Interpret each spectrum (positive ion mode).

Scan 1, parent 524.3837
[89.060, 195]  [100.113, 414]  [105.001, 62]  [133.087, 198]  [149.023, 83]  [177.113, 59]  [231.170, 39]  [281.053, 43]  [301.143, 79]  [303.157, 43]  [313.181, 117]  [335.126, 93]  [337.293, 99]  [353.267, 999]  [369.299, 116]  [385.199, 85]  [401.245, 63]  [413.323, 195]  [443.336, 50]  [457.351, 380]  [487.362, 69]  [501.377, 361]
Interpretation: Low-mass fragments fit 100.113 C6H14N+, 89.060 C4H9O2+. Often a marker: 89.060 (polyethylene glycol unit); isomers are possible. No formula scored well. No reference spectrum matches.

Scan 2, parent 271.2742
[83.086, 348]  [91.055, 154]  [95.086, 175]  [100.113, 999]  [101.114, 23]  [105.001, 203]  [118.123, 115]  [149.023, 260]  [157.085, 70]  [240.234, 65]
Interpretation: Candidate ion formulas, none certain: C16H35N2O+ (score 0.79, explains 69%). The first would be C16H34N2O as [M+H]+. Under C16H35N2O+: assigned ions: 240.234 C15H30NO+, 118.123 C6H16NO+, 100.113 C6H14N+, 95.086 C7H11+, 91.055 C7H7+, 83.086 C6H11+. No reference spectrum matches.

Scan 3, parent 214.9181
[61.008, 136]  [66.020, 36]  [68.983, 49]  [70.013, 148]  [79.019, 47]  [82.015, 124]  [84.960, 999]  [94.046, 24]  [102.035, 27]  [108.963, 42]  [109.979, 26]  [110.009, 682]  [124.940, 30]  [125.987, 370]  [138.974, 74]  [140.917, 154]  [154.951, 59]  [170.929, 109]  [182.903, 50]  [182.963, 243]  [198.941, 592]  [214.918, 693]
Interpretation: Likely inorganic or metal-containing ion. Estimated probability 0.65.

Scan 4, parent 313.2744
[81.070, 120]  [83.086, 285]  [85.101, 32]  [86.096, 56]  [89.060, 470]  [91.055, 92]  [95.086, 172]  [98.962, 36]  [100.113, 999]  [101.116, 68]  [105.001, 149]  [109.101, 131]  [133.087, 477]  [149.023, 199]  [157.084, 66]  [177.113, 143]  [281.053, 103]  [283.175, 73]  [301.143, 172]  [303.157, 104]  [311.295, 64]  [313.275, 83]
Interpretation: Ion C19H37O3+, likely [M+H]+ of C19H36O3; structure open.

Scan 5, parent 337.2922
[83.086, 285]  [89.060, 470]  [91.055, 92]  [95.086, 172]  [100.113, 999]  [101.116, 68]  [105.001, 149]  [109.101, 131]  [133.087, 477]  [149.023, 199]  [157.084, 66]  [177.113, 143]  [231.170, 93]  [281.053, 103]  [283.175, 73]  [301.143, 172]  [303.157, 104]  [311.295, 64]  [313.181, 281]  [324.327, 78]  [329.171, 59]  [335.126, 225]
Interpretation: Low-mass fragments fit 109.101 C8H13+, 100.113 C6H14N+, 95.086 C7H11+, 91.055 C7H7+, 89.060 C4H9O2+, 83.086 C6H11+. Often a marker: 89.060 (polyethylene glycol unit); isomers are possible. No formula scored well. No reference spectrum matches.

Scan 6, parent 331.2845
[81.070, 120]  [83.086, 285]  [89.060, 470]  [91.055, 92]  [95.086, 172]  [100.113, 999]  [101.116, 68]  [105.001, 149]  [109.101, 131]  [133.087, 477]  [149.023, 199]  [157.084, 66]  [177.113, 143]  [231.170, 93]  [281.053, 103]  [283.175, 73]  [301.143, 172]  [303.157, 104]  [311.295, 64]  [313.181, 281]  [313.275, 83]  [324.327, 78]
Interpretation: Best ion formula, uncertain: C19H39O4+.

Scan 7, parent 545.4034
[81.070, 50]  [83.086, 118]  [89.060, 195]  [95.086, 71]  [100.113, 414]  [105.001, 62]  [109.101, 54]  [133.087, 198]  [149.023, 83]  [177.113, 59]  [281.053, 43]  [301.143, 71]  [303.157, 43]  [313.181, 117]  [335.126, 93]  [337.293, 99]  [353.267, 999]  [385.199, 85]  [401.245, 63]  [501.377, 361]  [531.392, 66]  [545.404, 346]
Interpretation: Low-mass fragments fit 109.101 C8H13+, 100.113 C6H14N+, 95.086 C7H11+, 89.060 C4H9O2+, 83.086 C6H11+. Often a marker: 89.060 (polyethylene glycol unit); isomers are possible. No formula scored well. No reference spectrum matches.

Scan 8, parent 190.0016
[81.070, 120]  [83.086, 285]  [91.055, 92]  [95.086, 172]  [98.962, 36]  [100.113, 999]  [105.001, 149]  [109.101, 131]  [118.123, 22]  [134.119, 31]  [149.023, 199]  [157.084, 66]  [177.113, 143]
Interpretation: No formula scored well. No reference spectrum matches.

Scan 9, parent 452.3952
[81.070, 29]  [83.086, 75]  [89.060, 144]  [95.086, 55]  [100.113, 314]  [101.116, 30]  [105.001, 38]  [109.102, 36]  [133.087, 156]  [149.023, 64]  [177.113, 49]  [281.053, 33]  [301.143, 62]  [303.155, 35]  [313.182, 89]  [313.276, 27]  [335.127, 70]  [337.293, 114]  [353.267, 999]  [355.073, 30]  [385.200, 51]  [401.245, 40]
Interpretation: Low-mass fragments fit 100.113 C6H14N+, 95.086 C7H11+, 89.060 C4H9O2+, 83.086 C6H11+. No formula scored well. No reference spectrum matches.

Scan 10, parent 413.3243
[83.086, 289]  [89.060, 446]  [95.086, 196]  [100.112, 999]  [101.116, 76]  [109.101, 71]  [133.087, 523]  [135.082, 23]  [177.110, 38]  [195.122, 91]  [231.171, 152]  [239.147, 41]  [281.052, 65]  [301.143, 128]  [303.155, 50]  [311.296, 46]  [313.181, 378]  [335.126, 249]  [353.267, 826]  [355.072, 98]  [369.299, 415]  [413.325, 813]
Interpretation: Low-mass fragments fit 133.087 C6H13O3+, 109.101 C8H13+, 100.112 C6H14N+, 95.086 C7H11+, 89.060 C4H9O2+, 83.086 C6H11+. Often a marker: 133.087 (polyethylene glycol unit), 89.060 (polyethylene glycol unit); isomers are possible. No formula scored well. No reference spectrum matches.

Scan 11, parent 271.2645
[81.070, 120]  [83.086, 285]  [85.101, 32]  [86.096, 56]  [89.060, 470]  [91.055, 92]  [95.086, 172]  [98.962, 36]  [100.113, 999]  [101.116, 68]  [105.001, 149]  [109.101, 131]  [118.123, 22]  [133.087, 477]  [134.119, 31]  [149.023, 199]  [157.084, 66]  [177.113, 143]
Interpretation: Low-mass fragments fit 89.060 C4H9O2+, 83.086 C6H11+. Often a marker: 89.060 (polyethylene glycol unit); isomers are possible. No formula scored well. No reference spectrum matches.

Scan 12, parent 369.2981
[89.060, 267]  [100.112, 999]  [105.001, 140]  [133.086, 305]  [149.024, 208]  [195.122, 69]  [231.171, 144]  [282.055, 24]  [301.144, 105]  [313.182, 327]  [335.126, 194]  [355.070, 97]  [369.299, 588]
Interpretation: Low-mass fragments fit 100.112 C6H14N+, 89.060 C4H9O2+. Often a marker: 89.060 (polyethylene glycol unit); isomers are possible. No formula scored well. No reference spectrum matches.

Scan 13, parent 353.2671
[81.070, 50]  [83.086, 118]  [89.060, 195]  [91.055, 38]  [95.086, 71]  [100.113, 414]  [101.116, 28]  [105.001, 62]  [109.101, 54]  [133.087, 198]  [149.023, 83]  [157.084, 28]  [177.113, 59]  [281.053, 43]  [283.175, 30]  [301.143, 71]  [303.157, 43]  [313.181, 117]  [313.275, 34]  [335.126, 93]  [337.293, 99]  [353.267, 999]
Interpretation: Low-mass fragments fit 109.101 C8H13+, 100.113 C6H14N+, 95.086 C7H11+, 91.055 C7H7+, 89.060 C4H9O2+, 83.086 C6H11+, 81.070 C6H9+. Often a marker: 89.060 (polyethylene glycol unit); isomers are possible. No formula scored well. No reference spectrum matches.

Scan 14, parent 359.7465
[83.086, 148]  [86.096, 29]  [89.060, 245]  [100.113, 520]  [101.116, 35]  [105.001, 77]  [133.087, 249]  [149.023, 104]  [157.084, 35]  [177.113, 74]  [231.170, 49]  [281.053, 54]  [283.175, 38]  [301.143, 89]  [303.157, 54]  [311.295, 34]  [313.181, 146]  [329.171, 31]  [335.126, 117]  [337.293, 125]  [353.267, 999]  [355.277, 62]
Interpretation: Low-mass fragments fit 100.113 C6H14N+, 89.060 C4H9O2+, 83.086 C6H11+. Often a marker: 89.060 (polyethylene glycol unit); isomers are possible. No formula scored well. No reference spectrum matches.

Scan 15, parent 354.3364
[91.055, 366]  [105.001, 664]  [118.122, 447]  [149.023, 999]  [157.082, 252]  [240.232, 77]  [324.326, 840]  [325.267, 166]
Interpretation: Best ion formula, uncertain: C22H44NO2+. Some main peaks are unassigned, so the spectrum may be mixed.

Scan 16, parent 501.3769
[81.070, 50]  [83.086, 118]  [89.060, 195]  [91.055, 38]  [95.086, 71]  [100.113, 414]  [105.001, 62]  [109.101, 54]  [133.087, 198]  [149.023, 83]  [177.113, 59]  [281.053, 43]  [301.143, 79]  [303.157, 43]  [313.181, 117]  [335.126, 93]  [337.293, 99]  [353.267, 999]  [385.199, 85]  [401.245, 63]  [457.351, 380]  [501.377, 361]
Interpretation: Low-mass fragments fit 109.101 C8H13+, 100.113 C6H14N+, 95.086 C7H11+, 89.060 C4H9O2+, 83.086 C6H11+. Often a marker: 89.060 (polyethylene glycol unit); isomers are possible. No formula scored well. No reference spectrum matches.

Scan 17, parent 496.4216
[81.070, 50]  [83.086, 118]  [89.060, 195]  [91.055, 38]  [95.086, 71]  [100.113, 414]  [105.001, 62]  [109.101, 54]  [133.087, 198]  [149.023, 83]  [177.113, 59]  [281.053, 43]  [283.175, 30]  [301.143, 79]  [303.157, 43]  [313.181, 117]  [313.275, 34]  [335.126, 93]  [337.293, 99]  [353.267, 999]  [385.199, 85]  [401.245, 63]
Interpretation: Low-mass fragments fit 109.101 C8H13+, 100.113 C6H14N+, 95.086 C7H11+, 89.060 C4H9O2+, 83.086 C6H11+. Often a marker: 89.060 (polyethylene glycol unit); isomers are possible. No formula scored well. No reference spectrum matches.

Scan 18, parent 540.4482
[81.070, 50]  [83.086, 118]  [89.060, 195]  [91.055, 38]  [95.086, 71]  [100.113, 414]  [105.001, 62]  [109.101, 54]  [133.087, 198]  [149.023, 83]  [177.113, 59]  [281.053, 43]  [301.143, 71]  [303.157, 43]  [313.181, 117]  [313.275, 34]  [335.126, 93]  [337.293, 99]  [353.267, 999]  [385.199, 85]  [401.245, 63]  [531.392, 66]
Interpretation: Best ion formula, uncertain: C28H62NO8+. Some main peaks are unassigned, so the spectrum may be mixed.

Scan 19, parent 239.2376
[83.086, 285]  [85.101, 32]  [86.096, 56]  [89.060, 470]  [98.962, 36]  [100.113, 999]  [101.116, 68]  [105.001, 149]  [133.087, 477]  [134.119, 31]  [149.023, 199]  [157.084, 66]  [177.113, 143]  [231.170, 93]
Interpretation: Low-mass fragments fit 83.086 C6H11+. No formula scored well. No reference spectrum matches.

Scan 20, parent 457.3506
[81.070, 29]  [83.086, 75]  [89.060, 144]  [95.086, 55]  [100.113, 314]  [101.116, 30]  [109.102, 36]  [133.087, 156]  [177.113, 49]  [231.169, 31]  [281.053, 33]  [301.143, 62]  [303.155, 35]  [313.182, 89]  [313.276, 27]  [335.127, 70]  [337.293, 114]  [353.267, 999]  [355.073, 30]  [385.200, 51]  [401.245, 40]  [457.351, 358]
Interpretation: Low-mass fragments fit 100.113 C6H14N+, 95.086 C7H11+, 89.060 C4H9O2+, 83.086 C6H11+. No formula scored well. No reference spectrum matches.

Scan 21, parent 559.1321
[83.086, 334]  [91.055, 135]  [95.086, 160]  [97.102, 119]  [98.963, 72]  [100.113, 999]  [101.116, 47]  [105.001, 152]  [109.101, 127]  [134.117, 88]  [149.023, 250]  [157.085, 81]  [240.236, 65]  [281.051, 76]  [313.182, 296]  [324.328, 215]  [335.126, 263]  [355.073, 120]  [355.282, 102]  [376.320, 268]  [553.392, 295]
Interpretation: Low-mass fragments fit 109.101 C8H13+, 100.113 C6H14N+, 97.102 C7H13+, 95.086 C7H11+, 91.055 C7H7+, 83.086 C6H11+. No formula scored well. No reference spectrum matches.

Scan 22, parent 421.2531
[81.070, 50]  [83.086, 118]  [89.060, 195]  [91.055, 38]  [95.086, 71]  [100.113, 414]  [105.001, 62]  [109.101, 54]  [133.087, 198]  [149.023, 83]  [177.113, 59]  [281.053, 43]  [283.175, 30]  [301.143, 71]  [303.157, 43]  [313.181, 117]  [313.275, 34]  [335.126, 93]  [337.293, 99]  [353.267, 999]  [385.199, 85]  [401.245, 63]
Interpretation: Low-mass fragments fit 109.101 C8H13+, 100.113 C6H14N+, 95.086 C7H11+, 89.060 C4H9O2+, 83.086 C6H11+. Often a marker: 89.060 (polyethylene glycol unit); isomers are possible. No formula scored well. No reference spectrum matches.
